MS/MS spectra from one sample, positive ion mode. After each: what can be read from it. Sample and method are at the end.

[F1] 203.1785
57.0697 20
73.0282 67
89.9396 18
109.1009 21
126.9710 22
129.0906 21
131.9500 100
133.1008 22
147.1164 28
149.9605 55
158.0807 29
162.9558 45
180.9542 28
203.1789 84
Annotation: Mass differences fit C4H8 to 147.1164. Assigned ions: 147.1164 C11H15+, 133.1008 C10H13+. The ion is C15H23+. Much of the strong signal is not assigned to this ion. Elutes at 13.3 min.

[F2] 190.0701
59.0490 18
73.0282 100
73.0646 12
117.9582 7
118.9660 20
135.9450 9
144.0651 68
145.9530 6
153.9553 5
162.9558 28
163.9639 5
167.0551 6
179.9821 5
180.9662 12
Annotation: Mass differences fit CH2O2 to 144.0651. Main product ions: 144.0651 C6H10NO3+, 73.0646 C4H9O+, 73.0282 C3H5O2+, 59.0490 C3H7O+. C7H12NO5+; most likely C7H11NO5 as [M+H]+. No structure assigned. Estimated probability 0.88. Elutes at 13.3 min.

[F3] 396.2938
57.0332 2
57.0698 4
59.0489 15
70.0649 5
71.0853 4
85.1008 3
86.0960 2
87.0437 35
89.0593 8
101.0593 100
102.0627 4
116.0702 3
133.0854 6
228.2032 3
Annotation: Main product ions: 133.0854 C6H13O3+, 101.0593 C5H9O2+, 89.0593 C4H9O2+, 87.0437 C4H7O2+, 59.0489 C3H7O+. C19H42NO7+; most likely C19H38O7 as [M+NH4]+. No structure assigned. Estimated probability 0.84. Elutes at 13.3 min.

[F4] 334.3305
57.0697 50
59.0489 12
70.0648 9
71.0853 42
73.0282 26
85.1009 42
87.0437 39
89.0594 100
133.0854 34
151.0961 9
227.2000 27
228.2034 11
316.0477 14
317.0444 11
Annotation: Peaks explained: 71.0853 C5H11+, 57.0697 C4H9+. C19H44NO3+; most likely C19H40O3 as [M+NH4]+. No structure assigned. Estimated probability 0.78. Elutes at 13.3 min.
Ranked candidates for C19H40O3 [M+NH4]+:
- 2-(2-pentadecoxyethoxy)ethanol, CCCCCCCCCCCCCCCOCCOCCO, p=0.46
- something else, p=0.54

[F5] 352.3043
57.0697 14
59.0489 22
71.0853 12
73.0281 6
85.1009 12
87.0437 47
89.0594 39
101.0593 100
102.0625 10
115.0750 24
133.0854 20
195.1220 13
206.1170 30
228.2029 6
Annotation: Main product ions: 101.0593 C5H9O2+, 87.0437 C4H7O2+. Tentatively 2-[2-[2-(2-decoxyethoxy)ethoxy]ethoxy]ethanol, CCCCCCCCCCOCCOCCOCCOCCO or a related isomer (C18H38O5, [M+NH4]+). Estimated probability 0.51. Elutes at 13.3 min.

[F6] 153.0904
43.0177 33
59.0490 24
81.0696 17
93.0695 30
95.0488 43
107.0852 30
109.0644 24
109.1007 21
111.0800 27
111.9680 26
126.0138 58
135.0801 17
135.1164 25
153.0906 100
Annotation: Mass differences fit C2H2O to 111.0800, CO2 to 109.1007, CH2O2 to 107.0852, C2H4O2 to 93.0695. Peaks explained: 95.0488 C6H7O+, 93.0695 C7H9+, 43.0177 C2H3O+. C9H13O2+; most likely C9H12O2 as [M+H]+. No structure assigned. Estimated probability 0.94. Elutes at 13.3 min.

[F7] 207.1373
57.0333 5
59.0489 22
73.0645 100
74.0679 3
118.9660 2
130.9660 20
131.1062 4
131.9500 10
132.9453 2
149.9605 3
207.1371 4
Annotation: Fragment formulas: 73.0645 C4H9O+, 59.0489 C3H7O+, 57.0333 C3H5O+. Best ion formula, uncertain: C13H19O2+. Estimated probability 0.84. Elutes at 13.3 min.

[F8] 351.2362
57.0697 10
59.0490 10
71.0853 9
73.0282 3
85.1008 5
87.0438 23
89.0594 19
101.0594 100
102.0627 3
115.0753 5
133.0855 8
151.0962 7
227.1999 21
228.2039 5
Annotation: C17H35O7+; most likely C17H34O7 as [M+H]+. No structure assigned. Estimated probability 0.89. Elutes at 13.3 min.

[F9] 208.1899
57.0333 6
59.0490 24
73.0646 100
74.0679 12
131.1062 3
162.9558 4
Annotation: Peaks explained: 73.0646 C4H9O+, 59.0490 C3H7O+, 57.0333 C3H5O+. C10H26NO3+; most likely C10H22O3 as [M+NH4]+. No structure assigned. Estimated probability 0.89. Elutes at 13.3 min.

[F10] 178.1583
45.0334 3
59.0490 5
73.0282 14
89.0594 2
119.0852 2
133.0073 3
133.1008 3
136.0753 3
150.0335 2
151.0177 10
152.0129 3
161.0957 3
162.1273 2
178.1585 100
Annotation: Mass differences fit C2H7N to 133.1008, C3H9N to 119.0852. Fragment formulas: 162.1273 C11H16N+, 133.1008 C10H13+, 119.0852 C9H11+. C12H20N+; most likely C12H19N as [M+H]+. No structure assigned. Elutes at 13.3 min.

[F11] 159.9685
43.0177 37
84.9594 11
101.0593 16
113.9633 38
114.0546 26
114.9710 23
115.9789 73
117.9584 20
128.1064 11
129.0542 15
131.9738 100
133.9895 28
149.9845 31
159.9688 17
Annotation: Reads as iron adduct ion (FeC3H6NO3+). Estimated probability 0.97. Elutes at 13.4 min.

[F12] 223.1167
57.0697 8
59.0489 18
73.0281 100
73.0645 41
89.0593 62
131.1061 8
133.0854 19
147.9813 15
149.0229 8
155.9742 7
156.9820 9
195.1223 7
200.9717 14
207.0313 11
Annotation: Fragments: 133.0854 C6H13O3+, 131.1061 C7H15O2+, 89.0593 C4H9O2+, 73.0645 C4H9O+, 73.0281 C3H5O2+, 59.0489 C3H7O+. Tentatively 2-[2-[2-(2-hydroxyethoxy)ethoxy]ethoxy]ethyl formate, O=COCCOCCOCCOCCO (C9H18O6, [M+H]+). Estimated probability 0.50. Elutes at 13.4 min.
Ranked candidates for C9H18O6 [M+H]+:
- 2-[2-[2-(2-hydroxyethoxy)ethoxy]ethoxy]ethyl formate, O=COCCOCCOCCOCCO, p=0.50
- something else, p=0.50

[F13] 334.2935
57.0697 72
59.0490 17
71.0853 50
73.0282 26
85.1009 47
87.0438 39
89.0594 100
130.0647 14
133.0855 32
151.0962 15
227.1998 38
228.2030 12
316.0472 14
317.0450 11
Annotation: Fragments: 85.1009 C6H13+, 71.0853 C5H11+, 57.0697 C4H9+. Best ion formula, uncertain: C18H40NO4+. Estimated probability 0.59. Elutes at 13.4 min.
Ranked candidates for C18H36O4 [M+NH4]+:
- 2-[2-(2-dodec-1-enoxyethoxy)ethoxy]ethanol, CCCCCCCCCCC=COCCOCCOCCO, p=0.25
- something else, p=0.75

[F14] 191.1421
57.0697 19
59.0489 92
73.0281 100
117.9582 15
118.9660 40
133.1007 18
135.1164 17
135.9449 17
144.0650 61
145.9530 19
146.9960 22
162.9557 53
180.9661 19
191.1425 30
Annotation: Best ion formula, uncertain: C13H19O+. Much of the strong signal is not assigned to this ion. Elutes at 13.4 min.

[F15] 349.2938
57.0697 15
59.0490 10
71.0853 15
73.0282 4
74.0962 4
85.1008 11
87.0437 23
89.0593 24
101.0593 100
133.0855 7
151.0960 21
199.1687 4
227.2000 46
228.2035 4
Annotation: Fragment formulas: 151.0960 C6H15O4+, 101.0593 C5H9O2+, 87.0437 C4H7O2+, 57.0697 C4H9+. Tentatively 2-[2-[2-(2-undecoxyethoxy)ethoxy]ethoxy]ethanol, CCCCCCCCCCCOCCOCCOCCOCCO or a related isomer (C19H40O5, [M+H]+). Class: Organooxygen compounds. Estimated probability 0.51. Elutes at 13.4 min.
Ranked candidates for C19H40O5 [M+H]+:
- 2-[2-[2-(2-undecoxyethoxy)ethoxy]ethoxy]ethanol, CCCCCCCCCCCOCCOCCOCCOCCO, p=0.40
- 2-[2-[2-[2-(3-methyldecoxy)ethoxy]ethoxy]ethoxy]ethanol, CCCCCCCC(C)CCOCCOCCOCCOCCO, p=0.04
- 2-[2-[2-[2-(2-methyldecoxy)ethoxy]ethoxy]ethoxy]ethanol, CCCCCCCCC(C)COCCOCCOCCOCCO, p=0.04
- something else, p=0.52

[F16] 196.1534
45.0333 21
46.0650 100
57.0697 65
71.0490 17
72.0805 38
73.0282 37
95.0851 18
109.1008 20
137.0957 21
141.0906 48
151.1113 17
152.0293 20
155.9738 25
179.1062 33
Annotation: Best ion formula, uncertain: C8H22NO4+. This spectrum alone may not be enough to confirm it. Estimated probability 0.70. Elutes at 13.4 min.

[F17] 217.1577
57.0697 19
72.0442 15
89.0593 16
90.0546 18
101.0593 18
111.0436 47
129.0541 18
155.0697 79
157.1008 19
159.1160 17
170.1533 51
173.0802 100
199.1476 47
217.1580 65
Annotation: Mass differences fit H2O to 199.1476. Main product ions: 199.1476 C15H19+, 159.1160 C12H15+, 157.1008 C12H13+, 57.0697 C4H9+. Best ion formula, uncertain: C15H21O+. Much of the strong signal is not assigned to this ion. Elutes at 13.4 min.

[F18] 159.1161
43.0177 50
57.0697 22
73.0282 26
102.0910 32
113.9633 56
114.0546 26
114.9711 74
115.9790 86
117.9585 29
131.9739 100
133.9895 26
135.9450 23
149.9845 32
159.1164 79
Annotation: The ion is C12H15+. Another ion of the same compound would help confirm this. Much of the strong signal is not assigned to this ion. Elutes at 13.4 min.

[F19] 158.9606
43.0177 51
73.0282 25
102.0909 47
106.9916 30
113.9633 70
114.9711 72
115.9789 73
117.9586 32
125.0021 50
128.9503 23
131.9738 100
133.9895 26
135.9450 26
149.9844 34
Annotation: Reads as iron adduct ion (FeC3H5NO3+). Estimated probability 0.96. Elutes at 13.4 min.

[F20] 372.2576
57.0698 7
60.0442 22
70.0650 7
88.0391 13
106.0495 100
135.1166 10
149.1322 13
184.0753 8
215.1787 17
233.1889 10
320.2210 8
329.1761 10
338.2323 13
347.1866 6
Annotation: Best ion formula, uncertain: C16H38NO8+. Another ion of the same compound would help confirm this. Estimated probability 0.60. Elutes at 13.4 min.

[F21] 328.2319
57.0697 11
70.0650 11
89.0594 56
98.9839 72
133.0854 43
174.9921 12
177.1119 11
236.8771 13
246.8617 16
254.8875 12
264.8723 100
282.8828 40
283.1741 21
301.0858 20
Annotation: Mass differences fit C2H7N to 283.1741. Fragment formulas: 283.1741 C12H27O7+, 133.0854 C6H13O3+, 89.0594 C4H9O2+. Best ion formula, uncertain: C14H34NO7+. Much of the strong signal is not assigned to this ion. Elutes at 13.4 min.

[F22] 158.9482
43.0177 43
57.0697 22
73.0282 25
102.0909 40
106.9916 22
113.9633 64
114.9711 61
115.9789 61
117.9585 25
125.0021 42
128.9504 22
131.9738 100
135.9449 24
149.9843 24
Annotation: Reads as iron adduct ion (FeC2H3N2O3+). Estimated probability 0.97. Elutes at 13.5 min.

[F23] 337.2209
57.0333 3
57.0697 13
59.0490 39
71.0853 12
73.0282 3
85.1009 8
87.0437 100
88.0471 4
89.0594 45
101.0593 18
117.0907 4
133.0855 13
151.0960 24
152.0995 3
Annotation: Main product ions: 151.0960 C6H15O4+, 89.0594 C4H9O2+, 87.0437 C4H7O2+, 59.0490 C3H7O+. C16H33O7+; most likely C16H32O7 as [M+H]+. No structure assigned. Estimated probability 0.87. Elutes at 13.5 min.

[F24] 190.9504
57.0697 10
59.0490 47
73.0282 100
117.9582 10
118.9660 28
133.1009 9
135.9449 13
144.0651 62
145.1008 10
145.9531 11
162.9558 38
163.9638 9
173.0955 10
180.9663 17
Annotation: Mass differences fit CO to 162.9558. Elutes at 13.5 min.

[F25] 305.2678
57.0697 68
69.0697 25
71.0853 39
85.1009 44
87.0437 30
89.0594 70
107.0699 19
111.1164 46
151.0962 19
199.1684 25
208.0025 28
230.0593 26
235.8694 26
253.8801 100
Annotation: C17H37O4+; most likely C17H36O4 as [M+H]+. No structure assigned. Estimated probability 0.97. Elutes at 13.5 min.
Ranked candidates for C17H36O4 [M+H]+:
- 2-[2-(2-undecoxyethoxy)ethoxy]ethanol, CCCCCCCCCCCOCCOCCOCCO, p=0.16
- something else, p=0.84

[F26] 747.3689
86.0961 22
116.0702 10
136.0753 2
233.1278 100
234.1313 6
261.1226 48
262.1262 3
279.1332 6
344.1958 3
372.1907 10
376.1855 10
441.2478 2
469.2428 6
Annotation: Peaks explained: 261.1226 C14H17N2O3+, 233.1278 C13H17N2O2+. C39H51N6O9+; most likely C39H50N6O9 as [M+H]+. No structure assigned. Estimated probability 0.86. Elutes at 13.5 min.

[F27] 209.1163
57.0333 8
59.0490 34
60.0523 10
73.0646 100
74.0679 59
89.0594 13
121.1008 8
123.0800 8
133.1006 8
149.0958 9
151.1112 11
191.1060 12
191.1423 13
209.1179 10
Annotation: Mass differences fit H2O to 191.1060. Fragments: 191.1060 C12H15O2+, 151.1112 C10H15O+, 73.0646 C4H9O+, 59.0490 C3H7O+. C12H17O3+; most likely C12H16O3 as [M+H]+. No structure assigned. Estimated probability 0.86. Elutes at 13.5 min.

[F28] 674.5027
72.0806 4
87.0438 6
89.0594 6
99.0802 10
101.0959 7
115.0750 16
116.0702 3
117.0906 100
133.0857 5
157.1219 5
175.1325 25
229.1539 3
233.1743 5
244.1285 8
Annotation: Fragments: 175.1325 C9H19O3+, 117.0906 C6H13O2+, 115.0750 C6H11O2+. [M+NH4]+ of C33H68O12; probably PPG (11), CC(O)COC(C)COC(C)COC(C)COC(C)COC(C)COC(C)COC(C)COC(C)COC(C)COC(C)CO or a near isomer. Estimated probability 0.78. Elutes at 13.5 min.
Ranked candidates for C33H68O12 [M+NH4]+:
- PPG (11), CC(O)COC(C)COC(C)COC(C)COC(C)COC(C)COC(C)COC(C)COC(C)COC(C)COC(C)CO, p=0.35
- something else, p=0.65

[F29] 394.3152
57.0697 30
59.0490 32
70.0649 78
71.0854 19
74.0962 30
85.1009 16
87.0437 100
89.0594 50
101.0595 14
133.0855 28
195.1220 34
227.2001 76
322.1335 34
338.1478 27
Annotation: Best ion formula, uncertain: C20H44NO6+. A better scan would help confirm this. Estimated probability 0.82. Elutes at 13.6 min.

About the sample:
Source: Archangium primigenium
Mass spectrometer: Orbitrap Fusion
Method: Orbitrap Fusion
Study: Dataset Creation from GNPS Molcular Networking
